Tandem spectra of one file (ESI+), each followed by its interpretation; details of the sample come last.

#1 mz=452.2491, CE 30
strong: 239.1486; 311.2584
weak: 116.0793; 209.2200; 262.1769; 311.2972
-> Ranked ion formulas (unconfirmed): C20H38NO10+ (score 0.51, explains 60%). If C20H38NO10+: peaks explained: 311.2584 C19H35O3+, 239.1486 C10H23O6+. The spectrum may be mixed. Observed at 140 s.

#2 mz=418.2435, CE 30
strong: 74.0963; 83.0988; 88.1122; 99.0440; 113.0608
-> Tentative composition C20H36NO8+. A better scan would help confirm this. The spectrum may be mixed. Observed at 138 s.
Peak assignments: 99.0440 C5H7O2+; 88.1122 C5H14N+; 74.0963 C4H12N+

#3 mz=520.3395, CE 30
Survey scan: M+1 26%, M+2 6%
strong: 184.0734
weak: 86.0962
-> Likely the lipid LPC 18:2 (C26H50NO7P, [M+H]+). Observed at 140 s.
Peak assignments: 184.0734 C5H15NO4P+

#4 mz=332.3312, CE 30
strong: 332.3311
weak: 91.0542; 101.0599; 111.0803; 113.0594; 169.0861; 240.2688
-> Likely Benzyl-dimethyl-tetradecylammonium, CCCCCCCCCCCCCC[N+](C)(C)Cc1ccccc1 or a close isomer (C23H42N, [M]+). Likely class: Benzene and substituted derivatives. The spectrum may be mixed. Observed at 138 s.
Structure candidates for C23H42N [M]+, most likely first: Benzyl-dimethyl-tetradecylammonium, CCCCCCCCCCCCCC[N+](C)(C)Cc1ccccc1 (76%); none of these (24%)
Peak assignments: 332.3311 C23H42N+ (precursor); 240.2688 C16H34N+ loss of C7H8; 91.0542 C7H7+

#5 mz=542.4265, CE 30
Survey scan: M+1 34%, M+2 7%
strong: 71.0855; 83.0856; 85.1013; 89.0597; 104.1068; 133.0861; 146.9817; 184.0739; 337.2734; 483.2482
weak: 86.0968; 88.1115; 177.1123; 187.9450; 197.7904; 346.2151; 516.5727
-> Fragments with one fitting formula: 133.0861 C6H13O3+, 104.1068 C5H14NO+, 89.0597 C4H9O2+, 88.1115 C5H14N+, 85.1013 C6H13+, 83.0856 C6H11+, 71.0855 C5H11+. Observed at 138 s.

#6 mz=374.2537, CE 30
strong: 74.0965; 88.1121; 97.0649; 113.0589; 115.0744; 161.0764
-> Tentative composition C19H36NO6+. The spectrum may be mixed. Observed at 139 s.
Peak assignments: 115.0744 C6H11O2+; 113.0589 C6H9O2+; 97.0649 C6H9O+; 88.1121 C5H14N+; 74.0965 C4H12N+

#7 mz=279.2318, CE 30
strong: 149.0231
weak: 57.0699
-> Tentative composition C18H31O2+. A better scan would help confirm this. Much of the strong signal is not assigned to this ion. The spectrum may be mixed. Observed at 139 s.

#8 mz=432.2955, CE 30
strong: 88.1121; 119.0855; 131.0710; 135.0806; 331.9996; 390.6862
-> Tentative composition C22H42NO7+. A better scan would help confirm this. The spectrum may be mixed. Observed at 140 s.
Peak assignments: 135.0806 C9H11O+; 131.0710 C6H11O3+; 119.0855 C9H11+; 88.1121 C5H14N+

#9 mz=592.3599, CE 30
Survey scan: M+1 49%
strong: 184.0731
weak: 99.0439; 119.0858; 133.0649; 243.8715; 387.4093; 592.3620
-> A weak lead: PS 23:0, C29H56NO10P, [M+H-H2O]+. A better scan would help confirm this. Observed at 139 s.
Peak assignments: 592.3620 C29H55NO9P+ (precursor); 184.0731 C5H15NO4P+; 133.0649 C9H9O+; 119.0858 C9H11+

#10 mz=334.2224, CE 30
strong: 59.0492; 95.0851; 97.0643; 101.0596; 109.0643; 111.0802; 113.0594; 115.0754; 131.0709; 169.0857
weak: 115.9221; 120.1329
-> Likely formula C16H28O6 ([M+NH4]+, ion C16H32NO6+). The spectrum may be mixed. Observed at 140 s.
Peak assignments: 169.0857 C9H13O3+ loss of C7H19NO3; 131.0709 C6H11O3+; 115.0754 C6H11O2+; 113.0594 C6H9O2+; 111.0802 C7H11O+; 109.0643 C7H9O+; 101.0596 C5H9O2+; 97.0643 C6H9O+; 95.0851 C7H11+; 59.0492 C3H7O+

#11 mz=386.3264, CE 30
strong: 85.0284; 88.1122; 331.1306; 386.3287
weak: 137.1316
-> Composition C22H44NO4+; not identified further. Likely class: Fatty Acyls. A better scan would help confirm this. The spectrum may be mixed. Observed at 139 s.
Peak assignments: 386.3287 C22H44NO4+ (precursor); 137.1316 C10H17+; 88.1122 C5H14N+; 85.0284 C4H5O2+

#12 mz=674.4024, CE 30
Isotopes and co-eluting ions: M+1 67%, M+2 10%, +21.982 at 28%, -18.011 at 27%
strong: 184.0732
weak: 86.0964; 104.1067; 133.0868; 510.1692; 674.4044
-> Likely the lipid PS 28:3 (C34H60NO10P, [M+H]+). Observed at 139 s.
Peak assignments: 674.4044 C34H61NO10P+ (precursor); 184.0732 C5H15NO4P+; 86.0964 C5H12N+

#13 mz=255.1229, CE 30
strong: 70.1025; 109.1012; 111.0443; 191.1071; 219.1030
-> Tentative composition C13H19O5+. A better scan would help confirm this. The spectrum may be mixed. Observed at 137 s.
Peak assignments: 191.1071 C12H15O2+ loss of CH2O2 + H2O; 111.0443 C6H7O2+ loss of C7H12O3; 109.1012 C8H13+ loss of C5H6O5

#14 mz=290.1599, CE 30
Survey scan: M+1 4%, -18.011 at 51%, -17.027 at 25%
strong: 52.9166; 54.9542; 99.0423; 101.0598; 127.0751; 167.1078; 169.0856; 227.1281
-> Likely formula C13H20O6 ([M+NH4]+, ion C13H24NO6+). Observed at 140 s.
Peak assignments: 227.1281 C12H19O4+ loss of CH5NO2; 169.0856 C9H13O3+ loss of C4H11NO3; 127.0751 C7H11O2+ loss of C6H13NO4; 101.0598 C5H9O2+ loss of C8H15NO4

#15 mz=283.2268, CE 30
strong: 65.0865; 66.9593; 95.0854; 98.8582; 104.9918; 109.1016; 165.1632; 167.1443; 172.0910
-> Tentative composition C17H31O3+. A better scan would help confirm this. Much of the strong signal is not assigned to this ion. The spectrum may be mixed. Observed at 139 s.

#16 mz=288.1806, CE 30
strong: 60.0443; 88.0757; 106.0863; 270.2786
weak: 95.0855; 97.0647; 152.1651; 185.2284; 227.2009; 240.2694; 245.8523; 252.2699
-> Tentative composition C14H26NO5+. A better scan would help confirm this. The spectrum may be mixed. Observed at 140 s.
Peak assignments: 106.0863 C4H12NO2+ loss of C10H14O3; 97.0647 C6H9O+ loss of C8H17NO4; 95.0855 C7H11+ loss of C7H15NO5; 88.0757 C4H10NO+; 60.0443 C2H6NO+

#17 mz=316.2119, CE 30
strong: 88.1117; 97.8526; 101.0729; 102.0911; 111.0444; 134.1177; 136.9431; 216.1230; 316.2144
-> Ranked ion formulas (unconfirmed): C16H30NO5+ (score 0.76, explains 58%). If C16H30NO5+: fragments: 216.1230 C10H18NO4+, 134.1177 C6H16NO2+, 111.0444 C6H7O2+, 102.0911 C5H12NO+, 88.1117 C5H14N+. The spectrum may be mixed. Observed at 140 s.

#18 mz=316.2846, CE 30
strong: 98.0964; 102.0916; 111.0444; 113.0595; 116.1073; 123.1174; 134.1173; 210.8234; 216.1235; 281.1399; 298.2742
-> [M+H]+ of C18H37NO3; a weak lead is N,N-bis(2-hydroxypropyl)dodecanamide, CCCCCCCCCCCC(=O)N(CC(C)O)CC(C)O or something close to it. Likely class: Fatty Acyls. The spectrum may be mixed. Observed at 138 s.
Structure candidates for C18H37NO3 [M+H]+, most likely first: N,N-bis(2-hydroxypropyl)dodecanamide, CCCCCCCCCCCC(=O)N(CC(C)O)CC(C)O (69%); none of these (31%)
Peak assignments: 298.2742 C18H36NO2+ loss of H2O; 134.1173 C6H16NO2+ loss of C12H22O; 123.1174 C9H15+ loss of C9H23NO3; 116.1073 C6H14NO+; 113.0595 C6H9O2+; 111.0444 C6H7O2+; 102.0916 C5H12NO+; 98.0964 C6H12N+

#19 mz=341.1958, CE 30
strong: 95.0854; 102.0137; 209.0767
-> Tentative composition C18H29O6+. A better scan would help confirm this. The spectrum may be mixed. Observed at 140 s.

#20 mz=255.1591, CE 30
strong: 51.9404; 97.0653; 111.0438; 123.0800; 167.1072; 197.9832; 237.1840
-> Tentative composition C14H23O4+. A better scan would help confirm this. The spectrum may be mixed. Observed at 141 s.
Peak assignments: 167.1072 C10H15O2+ loss of C4H8O2; 123.0800 C8H11O+ loss of C6H12O3; 111.0438 C6H7O2+ loss of C8H16O2; 97.0653 C6H9O+ loss of C8H14O3

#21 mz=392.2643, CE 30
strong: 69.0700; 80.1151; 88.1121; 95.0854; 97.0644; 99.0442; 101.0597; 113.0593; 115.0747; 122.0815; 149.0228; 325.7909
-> Tentative composition C19H38NO7+. The spectrum may be mixed. Observed at 139 s.
Peak assignments: 149.0228 C8H5O3+; 122.0815 C4H12NO3+; 115.0747 C6H11O2+; 113.0593 C6H9O2+; 101.0597 C5H9O2+; 99.0442 C5H7O2+; 97.0644 C6H9O+; 95.0854 C7H11+; 88.1121 C5H14N+; 69.0700 C5H9+

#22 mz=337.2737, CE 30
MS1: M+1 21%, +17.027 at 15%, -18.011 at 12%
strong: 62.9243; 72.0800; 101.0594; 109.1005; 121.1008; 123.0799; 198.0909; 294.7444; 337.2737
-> Tentative composition C21H37O3+. Observed at 139 s.
Structure candidates for C21H36O3 [M+H]+, most likely first: Plakortone C, CCC=CC(CC)CC(C)CC1(CC)CC2(CC)OC(=O)CC2O1 (16%); none of these (84%)
Peak assignments: 337.2737 C21H37O3+ (precursor); 123.0799 C8H11O+; 121.1008 C9H13+; 109.1005 C8H13+; 101.0594 C5H9O2+

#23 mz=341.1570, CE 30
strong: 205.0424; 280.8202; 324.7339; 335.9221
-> Tentative composition C15H26NaO7+. Another ion of the same compound would help confirm this. Much of the strong signal is not assigned to this ion. The spectrum may be mixed. Observed at 139 s.

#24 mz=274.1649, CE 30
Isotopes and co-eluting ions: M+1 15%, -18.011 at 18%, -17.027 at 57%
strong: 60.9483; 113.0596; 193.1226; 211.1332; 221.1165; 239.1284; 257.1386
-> Likely formula C13H20O5 ([M+NH4]+, ion C13H24NO5+). Observed at 138 s.
Peak assignments: 257.1386 C13H21O5+ loss of NH3; 221.1165 C13H17O3+ loss of 2 H2O + NH3; 211.1332 C12H19O3+ loss of CH5NO2; 193.1226 C12H17O2+ loss of CH7NO3; 113.0596 C6H9O2+ loss of C7H15NO3

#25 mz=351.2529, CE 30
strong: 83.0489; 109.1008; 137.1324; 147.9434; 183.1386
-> Composition C21H35O4+; not identified further. A better scan would help confirm this. The spectrum may be mixed. Observed at 138 s.
Peak assignments: 183.1386 C11H19O2+ loss of C10H16O2; 137.1324 C10H17+; 109.1008 C8H13+; 83.0489 C5H7O+

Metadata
Sample origin: Caenorhabditis elegans
Instrument: Thermo Orbitrap ID-X Tribrid
Run details: time: day 1 adult; medium: NGM plates with OP50, 51 mM NaCl; material: whole worms (day 1 adults); method: positive mode lipidomics, C18; genotype: osm-8(dr170) ptr-23(dr180) double mutant; sample source: C.Elegans tissue
Project: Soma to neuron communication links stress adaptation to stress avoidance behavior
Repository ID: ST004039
